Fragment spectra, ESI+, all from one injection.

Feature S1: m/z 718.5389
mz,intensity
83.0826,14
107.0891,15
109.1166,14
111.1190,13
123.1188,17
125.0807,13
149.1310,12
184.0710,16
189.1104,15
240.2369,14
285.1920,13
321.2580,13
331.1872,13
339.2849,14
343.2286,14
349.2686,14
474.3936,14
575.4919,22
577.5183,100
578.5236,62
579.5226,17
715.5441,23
The ion is C39H77NO8P+. It comes off at 12.9 min.

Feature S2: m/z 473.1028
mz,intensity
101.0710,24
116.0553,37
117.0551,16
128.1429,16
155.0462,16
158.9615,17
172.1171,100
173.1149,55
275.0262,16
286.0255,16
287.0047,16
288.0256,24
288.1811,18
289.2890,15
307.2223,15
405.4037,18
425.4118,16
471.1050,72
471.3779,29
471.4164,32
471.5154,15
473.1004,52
Fragments with one fitting formula: 128.1429 C8H18N+, 117.0551 C5H9O3+, 101.0710 C4H9N2O+. It comes off at 12.9 min.

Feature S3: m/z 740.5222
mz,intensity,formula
120.9668,61,
121.1048,12,
135.0101,11,
146.0056,14,C2H5NNaO5+
164.0074,100,C2H8NNaO4P+
185.8883,13,
198.9731,14,
216.9283,11,
265.2561,12,
456.1646,11,
577.5182,32,
578.5175,17,
579.5393,11,
599.5114,46,
600.4986,24,
601.5069,15,
602.1143,11,
603.5347,40,
615.5005,16,
684.7473,15,
697.4783,50,C37H71NaO8P+
740.5217,70,precursor
Probably PE 34:1, C39H76NO8P, as [M+Na]+. It comes off at 13.1 min.

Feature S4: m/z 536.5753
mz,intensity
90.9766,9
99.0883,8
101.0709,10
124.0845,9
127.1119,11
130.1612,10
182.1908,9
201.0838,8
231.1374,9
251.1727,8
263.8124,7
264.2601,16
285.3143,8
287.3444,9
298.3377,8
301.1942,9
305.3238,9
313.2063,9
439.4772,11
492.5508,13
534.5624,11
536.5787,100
Best ion formula, uncertain: C36H74NO+. This scan alone may not settle the call. It comes off at 12.9 min.

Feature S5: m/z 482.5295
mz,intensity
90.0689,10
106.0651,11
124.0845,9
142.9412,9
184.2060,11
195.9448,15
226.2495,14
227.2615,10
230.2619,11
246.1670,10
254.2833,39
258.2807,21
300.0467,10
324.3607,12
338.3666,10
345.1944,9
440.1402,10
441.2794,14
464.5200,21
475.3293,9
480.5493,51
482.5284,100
The ion is C32H68NO+. This scan alone may not settle the call. It comes off at 13.1 min.

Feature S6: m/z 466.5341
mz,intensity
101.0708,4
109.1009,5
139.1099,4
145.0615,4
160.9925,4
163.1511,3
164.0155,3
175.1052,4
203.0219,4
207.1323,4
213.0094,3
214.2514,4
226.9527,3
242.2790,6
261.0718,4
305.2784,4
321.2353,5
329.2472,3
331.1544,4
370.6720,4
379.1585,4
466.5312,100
Best ion formula, uncertain: C32H68N+. It comes off at 12.9 min.

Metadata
Organism or sample type: Pseudomonas aeruginosa
MS platform: maXis
Study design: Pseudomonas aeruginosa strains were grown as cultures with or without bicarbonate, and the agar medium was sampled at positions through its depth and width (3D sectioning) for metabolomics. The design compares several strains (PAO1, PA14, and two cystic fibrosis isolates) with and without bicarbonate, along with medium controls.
Strain: PAO1
Treatment: bicarbonate
Study: Bicarbonate and Pseudomonas 3D
